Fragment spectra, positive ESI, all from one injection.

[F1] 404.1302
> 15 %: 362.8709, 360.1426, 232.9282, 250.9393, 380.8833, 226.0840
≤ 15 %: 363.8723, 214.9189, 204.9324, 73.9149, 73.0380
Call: The ion is C18H23NNaO8+. This ion alone may not settle the call. Much of the strong signal is not assigned to this ion. Eluted at 3.0 min.

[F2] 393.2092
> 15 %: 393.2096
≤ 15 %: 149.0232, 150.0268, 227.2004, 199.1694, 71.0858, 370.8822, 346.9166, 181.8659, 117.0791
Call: Likely Octaethylene glycol, OCCOCCOCCOCCOCCOCCOCCOCCO (C16H34O9, [M+Na]+). Class: Organooxygen compounds. This ion alone may not settle the call. Estimated probability 0.86. Eluted at 3.0 min.
Peak formulas, by exact mass: 71.0858: C5H11+ | 149.0232: C8H5O3+ | 199.1694: C12H23O2+ loss of C4H11NaO7 | 227.2004: C14H27O2+ loss of C2H7NaO7 | 393.2096: C16H34NaO9+ (precursor)

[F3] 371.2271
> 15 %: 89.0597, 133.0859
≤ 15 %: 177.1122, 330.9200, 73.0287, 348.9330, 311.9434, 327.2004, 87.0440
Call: Likely Octaethylene glycol, OCCOCCOCCOCCOCCOCCOCCOCCO (C16H34O9, [M+H]+). Class: Organooxygen compounds. Estimated probability 0.90. Eluted at 3.0 min.
Peak formulas, by exact mass: 73.0287: C3H5O2+ | 89.0597: C4H9O2+ | 133.0859: C6H13O3+ | 177.1122: C8H17O4+ loss of C8H18O5 | 327.2004: C14H31O8+ loss of C2H4O
Possible structures for C16H34O9 [M+H]+ (probability): Octaethylene glycol, OCCOCCOCCOCCOCCOCCOCCOCCO 0.90 | something else 0.10

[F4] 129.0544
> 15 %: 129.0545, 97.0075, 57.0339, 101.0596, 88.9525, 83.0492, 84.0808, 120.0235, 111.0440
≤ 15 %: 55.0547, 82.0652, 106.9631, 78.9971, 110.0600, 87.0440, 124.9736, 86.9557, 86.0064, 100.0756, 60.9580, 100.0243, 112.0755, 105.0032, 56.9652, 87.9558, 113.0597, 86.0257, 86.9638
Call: Precursor loses H2O to 111.0440, CO to 101.0596, CH2O2 to 83.0492, C2H2O3 to 55.0547. Small ions: 87.0440 C4H7O2+, 57.0339 C3H5O+, 55.0547 C4H7+. Eluted at 3.0 min.

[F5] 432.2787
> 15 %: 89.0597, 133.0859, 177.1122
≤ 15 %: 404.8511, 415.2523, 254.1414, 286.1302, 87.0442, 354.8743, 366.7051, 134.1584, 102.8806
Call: Likely Nonaethylene glycol, OCCOCCOCCOCCOCCOCCOCCOCCOCCO (C18H38O10, [M+NH4]+). Class: Organooxygen compounds. Estimated probability 0.86. Eluted at 3.1 min.
Peak formulas, by exact mass: 87.0442: C4H7O2+ | 89.0597: C4H9O2+ | 133.0859: C6H13O3+ | 177.1122: C8H17O4+ | 415.2523: C18H39O10+ loss of NH3
Possible structures for C18H38O10 [M+NH4]+ (probability): Nonaethylene glycol, OCCOCCOCCOCCOCCOCCOCCOCCOCCO 0.86 | something else 0.14

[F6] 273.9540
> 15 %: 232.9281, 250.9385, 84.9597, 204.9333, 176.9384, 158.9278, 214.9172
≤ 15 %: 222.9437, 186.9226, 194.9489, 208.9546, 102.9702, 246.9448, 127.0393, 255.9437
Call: Likely inorganic or metal-containing ion. Estimated probability 0.80. Eluted at 3.0 min.

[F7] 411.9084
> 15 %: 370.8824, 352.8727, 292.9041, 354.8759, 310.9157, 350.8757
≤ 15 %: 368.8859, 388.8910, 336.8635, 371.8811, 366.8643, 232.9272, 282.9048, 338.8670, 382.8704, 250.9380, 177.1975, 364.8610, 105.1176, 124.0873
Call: Likely inorganic or metal-containing ion. Estimated probability 0.80. Eluted at 3.0 min.

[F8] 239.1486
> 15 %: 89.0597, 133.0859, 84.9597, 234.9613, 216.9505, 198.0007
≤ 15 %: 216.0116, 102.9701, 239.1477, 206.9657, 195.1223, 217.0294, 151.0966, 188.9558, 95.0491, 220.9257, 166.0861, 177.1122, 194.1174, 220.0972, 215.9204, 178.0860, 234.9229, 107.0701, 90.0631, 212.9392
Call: Likely pentaethylene glycol, OCCOCCOCCOCCOCCO (C10H22O6, [M+H]+). Class: Organooxygen compounds. Estimated probability 0.87. Eluted at 3.0 min.
Peak formulas, by exact mass: 89.0597: C4H9O2+ loss of C6H14O4 | 133.0859: C6H13O3+ loss of C4H10O3 | 239.1477: C10H23O6+ (precursor)
Possible structures for C10H22O6 [M+H]+ (probability): pentaethylene glycol, OCCOCCOCCOCCOCCO 0.87 | something else 0.13

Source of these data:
Mass spectrometer: Q Exactive
Study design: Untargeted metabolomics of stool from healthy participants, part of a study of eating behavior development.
Run type: standard
Method: C18 RP-UHPLC, Q Exactive, positive mode
Dataset: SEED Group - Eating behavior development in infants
Tags: Metabolomics
